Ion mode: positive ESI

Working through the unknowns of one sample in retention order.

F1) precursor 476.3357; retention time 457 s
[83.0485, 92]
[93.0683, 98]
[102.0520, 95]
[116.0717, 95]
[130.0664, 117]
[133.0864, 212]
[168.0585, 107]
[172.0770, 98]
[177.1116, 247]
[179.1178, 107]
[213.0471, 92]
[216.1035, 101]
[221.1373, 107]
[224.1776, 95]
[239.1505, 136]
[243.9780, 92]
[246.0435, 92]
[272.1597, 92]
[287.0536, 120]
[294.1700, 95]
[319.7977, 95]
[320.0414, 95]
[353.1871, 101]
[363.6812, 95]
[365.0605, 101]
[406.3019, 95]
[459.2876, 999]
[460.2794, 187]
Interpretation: Fragments with one fitting formula: 116.0717 C5H10NO2+. Formula: undetermined. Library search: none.

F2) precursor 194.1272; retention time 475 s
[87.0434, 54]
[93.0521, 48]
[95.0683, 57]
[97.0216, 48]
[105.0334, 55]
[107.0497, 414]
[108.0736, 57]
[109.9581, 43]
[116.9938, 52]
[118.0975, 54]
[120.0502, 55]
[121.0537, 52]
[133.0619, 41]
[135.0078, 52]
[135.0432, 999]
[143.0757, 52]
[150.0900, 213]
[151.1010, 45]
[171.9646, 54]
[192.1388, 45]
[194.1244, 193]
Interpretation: Fragments with one fitting formula: 118.0975 C4H12N3O+. Formula: undetermined. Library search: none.

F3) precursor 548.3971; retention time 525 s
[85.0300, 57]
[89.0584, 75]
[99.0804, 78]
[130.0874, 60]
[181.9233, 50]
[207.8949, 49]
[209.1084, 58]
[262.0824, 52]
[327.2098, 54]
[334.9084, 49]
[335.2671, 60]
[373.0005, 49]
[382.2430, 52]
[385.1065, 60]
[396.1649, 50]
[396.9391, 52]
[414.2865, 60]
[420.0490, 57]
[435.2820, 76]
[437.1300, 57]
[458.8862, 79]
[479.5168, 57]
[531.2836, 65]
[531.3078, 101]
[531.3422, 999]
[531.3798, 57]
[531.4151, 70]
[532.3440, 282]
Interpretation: Fragments with one fitting formula: 89.0584 C4H9O2+, 85.0300 C4H5O2+. Formula: undetermined. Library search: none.

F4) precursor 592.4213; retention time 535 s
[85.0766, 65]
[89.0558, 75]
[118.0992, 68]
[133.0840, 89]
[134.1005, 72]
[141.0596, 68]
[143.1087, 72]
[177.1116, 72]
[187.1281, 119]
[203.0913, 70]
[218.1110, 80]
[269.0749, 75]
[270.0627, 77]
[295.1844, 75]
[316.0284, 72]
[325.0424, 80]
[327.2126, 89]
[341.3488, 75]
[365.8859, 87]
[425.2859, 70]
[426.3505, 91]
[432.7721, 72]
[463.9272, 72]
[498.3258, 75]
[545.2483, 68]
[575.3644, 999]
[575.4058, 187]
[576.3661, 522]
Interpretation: Fragments with one fitting formula: 118.0992 C4H12N3O+, 85.0766 C4H9N2+. Formula: undetermined. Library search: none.

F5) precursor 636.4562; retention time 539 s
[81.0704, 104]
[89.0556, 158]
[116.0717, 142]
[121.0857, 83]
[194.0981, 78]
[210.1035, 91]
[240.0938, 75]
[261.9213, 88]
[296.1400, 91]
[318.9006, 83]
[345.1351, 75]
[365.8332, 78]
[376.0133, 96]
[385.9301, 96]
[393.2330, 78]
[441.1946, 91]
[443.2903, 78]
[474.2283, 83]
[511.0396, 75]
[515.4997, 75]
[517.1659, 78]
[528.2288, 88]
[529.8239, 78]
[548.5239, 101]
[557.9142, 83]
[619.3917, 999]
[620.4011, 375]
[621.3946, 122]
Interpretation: Fragments with one fitting formula: 121.0857 C5H13O3+, 116.0717 C5H10NO2+. Formula: undetermined. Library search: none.

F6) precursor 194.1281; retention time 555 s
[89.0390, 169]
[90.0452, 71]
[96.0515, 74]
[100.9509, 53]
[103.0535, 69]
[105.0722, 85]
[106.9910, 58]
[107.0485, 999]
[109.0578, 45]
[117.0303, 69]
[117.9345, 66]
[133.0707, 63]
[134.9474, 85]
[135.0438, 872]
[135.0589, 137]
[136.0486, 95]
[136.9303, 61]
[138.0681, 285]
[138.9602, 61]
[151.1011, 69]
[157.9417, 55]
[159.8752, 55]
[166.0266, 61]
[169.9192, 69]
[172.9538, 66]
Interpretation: Ion formula probably C10H16N3O+. A better scan would help confirm this. Estimated probability 0.87.
Peaks: 89.0390: C7H5+; 103.0535: C8H7+ (loss of C2H9N3O); 107.0485: C7H7O+ (loss of C3H9N3); 138.0681: C6H8N3O+ (loss of C4H8)
Chance of each structure for C10H15N3O [M+H]+: Guanoxyfen, N=C(N)NCCCOc1ccccc1 0.35; N-[2-(1H-imidazol-5-yl)ethyl]-3-methylbut-2-enamide, CC(C)=CC(=O)NCCc1cnc[nH]1 0.08; something else 0.57

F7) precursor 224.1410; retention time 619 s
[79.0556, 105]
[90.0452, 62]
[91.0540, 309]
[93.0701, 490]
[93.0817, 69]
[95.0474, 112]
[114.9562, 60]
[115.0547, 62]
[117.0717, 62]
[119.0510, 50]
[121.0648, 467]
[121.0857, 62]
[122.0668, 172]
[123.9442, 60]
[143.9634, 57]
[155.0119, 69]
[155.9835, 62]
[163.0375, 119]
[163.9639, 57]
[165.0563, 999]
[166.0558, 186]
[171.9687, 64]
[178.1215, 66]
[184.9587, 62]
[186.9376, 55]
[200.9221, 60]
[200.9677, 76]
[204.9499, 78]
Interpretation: Fragments with one fitting formula: 79.0556 C6H7+. Formula: undetermined. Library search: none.

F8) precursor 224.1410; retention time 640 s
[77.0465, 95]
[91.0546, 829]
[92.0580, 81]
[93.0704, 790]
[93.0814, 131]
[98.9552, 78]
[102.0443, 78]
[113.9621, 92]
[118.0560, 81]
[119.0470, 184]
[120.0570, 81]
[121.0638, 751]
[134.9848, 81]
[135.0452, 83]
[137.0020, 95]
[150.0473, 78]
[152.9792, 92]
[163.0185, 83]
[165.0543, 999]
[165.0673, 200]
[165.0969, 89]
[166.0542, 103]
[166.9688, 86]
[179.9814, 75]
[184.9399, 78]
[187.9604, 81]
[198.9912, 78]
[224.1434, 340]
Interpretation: Precursor loses C3H9N to 165.0673. Formula candidates: C11H18N3O2+, score 0.37. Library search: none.

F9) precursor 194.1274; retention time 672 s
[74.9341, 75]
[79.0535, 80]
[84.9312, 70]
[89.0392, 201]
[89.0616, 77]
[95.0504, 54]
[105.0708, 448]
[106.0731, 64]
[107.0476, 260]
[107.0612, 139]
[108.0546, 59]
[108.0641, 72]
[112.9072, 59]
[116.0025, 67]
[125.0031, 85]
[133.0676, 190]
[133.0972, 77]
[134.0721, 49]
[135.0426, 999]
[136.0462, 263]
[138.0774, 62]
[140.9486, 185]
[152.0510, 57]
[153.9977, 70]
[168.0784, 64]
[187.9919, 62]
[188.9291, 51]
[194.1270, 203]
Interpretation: Formula: undetermined. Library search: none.

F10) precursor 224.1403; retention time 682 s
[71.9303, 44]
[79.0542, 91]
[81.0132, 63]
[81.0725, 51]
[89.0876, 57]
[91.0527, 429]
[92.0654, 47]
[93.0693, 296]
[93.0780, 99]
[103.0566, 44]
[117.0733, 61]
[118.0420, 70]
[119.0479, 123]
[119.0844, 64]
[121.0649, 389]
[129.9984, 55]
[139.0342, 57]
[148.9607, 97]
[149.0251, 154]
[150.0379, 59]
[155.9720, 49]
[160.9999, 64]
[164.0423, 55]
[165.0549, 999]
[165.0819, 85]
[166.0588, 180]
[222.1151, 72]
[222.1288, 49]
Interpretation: Formula candidates: C11H18N3O2+, score 0.23. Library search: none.

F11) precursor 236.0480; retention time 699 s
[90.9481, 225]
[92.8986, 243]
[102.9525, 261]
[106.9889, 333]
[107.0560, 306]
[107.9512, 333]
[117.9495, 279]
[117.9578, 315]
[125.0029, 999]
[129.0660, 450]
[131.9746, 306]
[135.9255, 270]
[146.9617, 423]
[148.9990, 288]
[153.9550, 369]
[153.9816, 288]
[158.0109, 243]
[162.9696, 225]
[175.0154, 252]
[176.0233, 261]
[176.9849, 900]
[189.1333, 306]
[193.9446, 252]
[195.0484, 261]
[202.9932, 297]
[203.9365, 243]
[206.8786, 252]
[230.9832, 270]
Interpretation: Precursor loses C2H4O2 to 176.0233. Formula: undetermined. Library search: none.

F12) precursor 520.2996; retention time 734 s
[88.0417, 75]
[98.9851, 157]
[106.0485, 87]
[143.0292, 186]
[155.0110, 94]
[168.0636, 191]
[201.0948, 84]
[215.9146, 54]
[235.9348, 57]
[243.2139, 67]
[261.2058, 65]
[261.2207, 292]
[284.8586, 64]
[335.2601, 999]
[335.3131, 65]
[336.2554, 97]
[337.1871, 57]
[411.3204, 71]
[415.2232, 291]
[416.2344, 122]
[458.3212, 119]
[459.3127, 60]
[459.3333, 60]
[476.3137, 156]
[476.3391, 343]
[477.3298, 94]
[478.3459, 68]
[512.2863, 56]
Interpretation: Fragments with one fitting formula: 106.0485 C3H8NO3+. Formula: undetermined. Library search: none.

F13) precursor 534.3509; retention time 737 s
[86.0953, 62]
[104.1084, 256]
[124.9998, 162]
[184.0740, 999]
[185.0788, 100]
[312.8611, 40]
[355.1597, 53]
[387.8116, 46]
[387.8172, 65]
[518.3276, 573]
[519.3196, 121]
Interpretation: Fragments with one fitting formula: 104.1084 C5H14NO+, 86.0953 C5H12N+. Often a marker: 104.1084 (choline); isomers are possible. Formula: undetermined. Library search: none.

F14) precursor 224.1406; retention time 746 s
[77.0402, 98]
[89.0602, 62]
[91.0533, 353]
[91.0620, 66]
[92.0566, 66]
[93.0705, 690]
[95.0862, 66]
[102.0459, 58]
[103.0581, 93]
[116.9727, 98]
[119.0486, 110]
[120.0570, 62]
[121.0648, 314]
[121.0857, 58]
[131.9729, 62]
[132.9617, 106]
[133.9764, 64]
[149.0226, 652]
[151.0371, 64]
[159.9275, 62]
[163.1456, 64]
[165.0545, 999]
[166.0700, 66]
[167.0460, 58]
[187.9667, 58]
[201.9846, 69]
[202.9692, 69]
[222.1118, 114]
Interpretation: Fragments with one fitting formula: 95.0862 C7H11+, 93.0705 C7H9+, 89.0602 C4H9O2+. Formula: undetermined. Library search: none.

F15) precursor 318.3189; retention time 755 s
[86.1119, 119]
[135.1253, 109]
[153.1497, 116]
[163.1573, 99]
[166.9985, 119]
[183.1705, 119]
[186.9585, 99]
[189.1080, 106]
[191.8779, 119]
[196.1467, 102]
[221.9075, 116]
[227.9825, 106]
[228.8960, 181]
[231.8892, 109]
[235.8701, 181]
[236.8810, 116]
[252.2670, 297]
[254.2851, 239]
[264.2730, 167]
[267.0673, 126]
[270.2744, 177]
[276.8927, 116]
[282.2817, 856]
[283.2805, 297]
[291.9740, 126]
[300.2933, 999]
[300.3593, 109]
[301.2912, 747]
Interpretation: Ion formula probably C22H40N+.

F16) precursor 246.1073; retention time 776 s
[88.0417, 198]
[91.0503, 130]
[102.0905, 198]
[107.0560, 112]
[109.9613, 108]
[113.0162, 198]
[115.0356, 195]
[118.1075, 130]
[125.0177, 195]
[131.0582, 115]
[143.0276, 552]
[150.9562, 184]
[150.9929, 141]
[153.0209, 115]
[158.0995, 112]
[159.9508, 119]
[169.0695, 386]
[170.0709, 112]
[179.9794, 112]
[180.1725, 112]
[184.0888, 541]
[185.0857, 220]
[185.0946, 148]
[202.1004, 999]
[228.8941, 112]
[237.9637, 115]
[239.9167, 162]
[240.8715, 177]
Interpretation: Formula: undetermined. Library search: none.

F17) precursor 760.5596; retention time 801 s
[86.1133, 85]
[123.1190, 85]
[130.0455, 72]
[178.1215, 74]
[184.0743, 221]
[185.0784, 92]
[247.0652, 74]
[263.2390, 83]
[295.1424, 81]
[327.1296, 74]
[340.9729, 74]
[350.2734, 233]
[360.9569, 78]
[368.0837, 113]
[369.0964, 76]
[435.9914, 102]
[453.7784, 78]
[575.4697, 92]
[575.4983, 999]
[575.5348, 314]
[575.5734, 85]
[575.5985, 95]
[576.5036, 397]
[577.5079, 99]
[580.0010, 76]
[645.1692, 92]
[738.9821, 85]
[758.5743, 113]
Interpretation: Tentatively the lipid PS O-35:2 (C41H78NO9P, [M+H]+). A better scan would help confirm this. Estimated probability 0.57.
Peaks: 178.1215: C11H16NO+; 263.2390: C18H31O+; 575.4697: C36H63O5+

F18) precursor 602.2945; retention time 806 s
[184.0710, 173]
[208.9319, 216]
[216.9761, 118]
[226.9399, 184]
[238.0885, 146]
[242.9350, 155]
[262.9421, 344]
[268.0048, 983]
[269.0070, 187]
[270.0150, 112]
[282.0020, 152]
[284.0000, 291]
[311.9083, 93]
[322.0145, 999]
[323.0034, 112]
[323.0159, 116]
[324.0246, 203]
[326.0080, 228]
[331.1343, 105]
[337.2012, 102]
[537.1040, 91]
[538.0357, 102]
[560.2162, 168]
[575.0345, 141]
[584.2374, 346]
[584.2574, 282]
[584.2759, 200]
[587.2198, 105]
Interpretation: Precursor loses H2O to 584.2759. Formula: undetermined. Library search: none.

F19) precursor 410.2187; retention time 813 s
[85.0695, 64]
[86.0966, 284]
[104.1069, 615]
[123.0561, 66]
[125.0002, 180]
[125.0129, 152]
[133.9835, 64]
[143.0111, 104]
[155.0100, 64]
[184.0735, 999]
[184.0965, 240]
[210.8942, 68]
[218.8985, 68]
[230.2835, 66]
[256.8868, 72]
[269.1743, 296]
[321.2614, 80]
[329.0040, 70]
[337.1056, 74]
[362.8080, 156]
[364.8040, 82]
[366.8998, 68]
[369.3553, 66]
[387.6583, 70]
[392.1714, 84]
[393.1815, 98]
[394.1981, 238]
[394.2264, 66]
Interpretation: Fragments with one fitting formula: 104.1069 C5H14NO+, 86.0966 C5H12N+. Often a marker: 104.1069 (choline); isomers are possible. Formula: undetermined. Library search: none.
